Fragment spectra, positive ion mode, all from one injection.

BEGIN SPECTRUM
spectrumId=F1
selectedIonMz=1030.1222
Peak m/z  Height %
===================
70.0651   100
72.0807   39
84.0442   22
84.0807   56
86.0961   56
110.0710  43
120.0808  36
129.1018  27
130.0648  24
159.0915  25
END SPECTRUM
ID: By mass alone: 159.0915 C10H11N2+, 130.0648 C9H8N+, 129.1018 C6H13N2O+, 120.0808 C8H10N+, 110.0710 C5H8N3+, 86.0961 C5H12N+, 84.0807 C5H10N+, 84.0442 C4H6NO+, 72.0807 C4H10N+, 70.0651 C4H8N+. Eluted at 4.9 min.

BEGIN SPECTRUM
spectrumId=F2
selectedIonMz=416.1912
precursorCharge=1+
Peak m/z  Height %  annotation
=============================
69.0336   4
72.0810   4
81.0335   5         C5H5O+
86.0964   4
95.0489   4         C6H7O+
121.0283  100       C7H5O2+
139.0387  19        C7H7O3+
265.0696  6
283.0806  23        C13H15O7+
361.2600  4
END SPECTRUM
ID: [M+NH4]+ of C19H26O9; probably O=C(OCC1OC(OC2CCCCC2O)C(O)C(O)C1O)c1ccc(O)cc1 or a near isomer. Eluted at 4.3 min.
Chance of each structure for C19H26O9 [M+NH4]+: O=C(OCC1OC(OC2CCCCC2O)C(O)C(O)C1O)c1ccc(O)cc1, p=75% | other, p=25%

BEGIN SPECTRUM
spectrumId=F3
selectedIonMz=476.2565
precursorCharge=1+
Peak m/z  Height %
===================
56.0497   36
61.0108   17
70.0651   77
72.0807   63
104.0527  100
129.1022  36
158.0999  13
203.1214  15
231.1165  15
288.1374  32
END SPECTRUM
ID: Candidate ion formulas, none certain: C25H38N3O4S+ 0.26. By mass alone: 129.1022 C6H13N2O+, 72.0807 C4H10N+, 70.0651 C4H8N+, 56.0497 C3H6N+. Eluted at 4.0 min.

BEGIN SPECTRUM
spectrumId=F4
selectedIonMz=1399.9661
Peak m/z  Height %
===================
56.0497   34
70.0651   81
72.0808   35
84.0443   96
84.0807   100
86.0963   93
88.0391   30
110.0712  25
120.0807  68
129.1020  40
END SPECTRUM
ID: By mass alone: 129.1020 C6H13N2O+, 120.0807 C8H10N+, 110.0712 C5H8N3+, 88.0391 C3H6NO2+, 86.0963 C5H12N+, 84.0807 C5H10N+, 84.0443 C4H6NO+, 72.0808 C4H10N+, 70.0651 C4H8N+, 56.0497 C3H6N+. Eluted at 5.1 min.

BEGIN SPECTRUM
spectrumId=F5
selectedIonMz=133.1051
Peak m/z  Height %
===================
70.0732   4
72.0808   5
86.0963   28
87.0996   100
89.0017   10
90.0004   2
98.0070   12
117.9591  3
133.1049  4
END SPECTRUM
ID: Ion formula C6H14NO2+; adduct and structure open. What was isolated is the M+1 isotope of that ion. Eluted at 5.2 min.

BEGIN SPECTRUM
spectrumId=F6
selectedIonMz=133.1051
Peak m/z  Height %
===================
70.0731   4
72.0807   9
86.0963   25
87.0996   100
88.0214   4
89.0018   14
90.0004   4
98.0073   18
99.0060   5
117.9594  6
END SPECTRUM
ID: Ion formula C6H14NO2+; adduct and structure open. What was isolated is the M+1 isotope of that ion. Eluted at 7.8 min.

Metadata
Organism: Mus musculus
Instrument: Q Exactive
Run details: material: ileum; extract: 70% methanol; genotype: Baat knockout
Study: BAAT knockout mouse metabolome
